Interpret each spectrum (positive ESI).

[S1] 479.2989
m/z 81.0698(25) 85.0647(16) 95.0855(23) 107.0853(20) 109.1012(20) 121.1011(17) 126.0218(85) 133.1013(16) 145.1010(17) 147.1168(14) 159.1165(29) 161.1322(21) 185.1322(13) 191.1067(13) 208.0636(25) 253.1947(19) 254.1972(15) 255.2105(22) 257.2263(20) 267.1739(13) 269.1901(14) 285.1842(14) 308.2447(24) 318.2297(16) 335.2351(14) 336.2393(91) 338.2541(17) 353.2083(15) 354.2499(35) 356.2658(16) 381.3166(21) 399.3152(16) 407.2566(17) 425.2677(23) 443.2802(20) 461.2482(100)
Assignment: Tentative composition C27H43O7+. Much of the strong signal is not assigned to this ion. RT 696 s.

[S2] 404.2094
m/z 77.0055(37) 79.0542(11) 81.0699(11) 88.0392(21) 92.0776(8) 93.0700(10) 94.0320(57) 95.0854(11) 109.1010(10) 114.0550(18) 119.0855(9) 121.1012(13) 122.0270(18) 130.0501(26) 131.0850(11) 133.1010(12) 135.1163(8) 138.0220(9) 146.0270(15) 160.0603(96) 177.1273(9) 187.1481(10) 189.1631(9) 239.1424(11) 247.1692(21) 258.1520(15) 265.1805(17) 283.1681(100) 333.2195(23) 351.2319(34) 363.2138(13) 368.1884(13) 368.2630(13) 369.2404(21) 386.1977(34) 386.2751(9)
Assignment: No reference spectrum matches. Tentative formulas, best first: C19H34NO6S+ 0.25. Precursor loses 2 H2O to 368.1884, C6H10O4 to 258.1520. Low-mass fragments fit 160.0603 C6H10NO4+, 135.1163 C10H15+, 133.1010 C10H13+, 131.0850 C10H11+, 130.0501 C5H8NO3+, 121.1012 C9H13+, 119.0855 C9H11+, 114.0550 C5H8NO2+, 109.1010 C8H13+, 95.0854 C7H11+, 93.0700 C7H9+, 88.0392 C3H6NO2+, 81.0699 C6H9+, 79.0542 C6H7+. RT 697 s.

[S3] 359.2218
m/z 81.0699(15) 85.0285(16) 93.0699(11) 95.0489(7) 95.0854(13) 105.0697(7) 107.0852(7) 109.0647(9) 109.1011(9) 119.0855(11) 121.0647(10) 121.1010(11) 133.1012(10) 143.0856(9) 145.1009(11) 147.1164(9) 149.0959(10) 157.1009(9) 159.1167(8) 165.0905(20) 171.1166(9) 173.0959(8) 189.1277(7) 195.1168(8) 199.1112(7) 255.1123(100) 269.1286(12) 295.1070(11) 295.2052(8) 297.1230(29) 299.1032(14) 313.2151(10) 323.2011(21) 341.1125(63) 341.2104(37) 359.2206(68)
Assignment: Tentative composition C22H31O4+. RT 697 s.

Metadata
Organism: Homo sapiens
Run details: material: meconium; method: LC-MS/MS positive, data-dependent MS2 setting IE2
Project: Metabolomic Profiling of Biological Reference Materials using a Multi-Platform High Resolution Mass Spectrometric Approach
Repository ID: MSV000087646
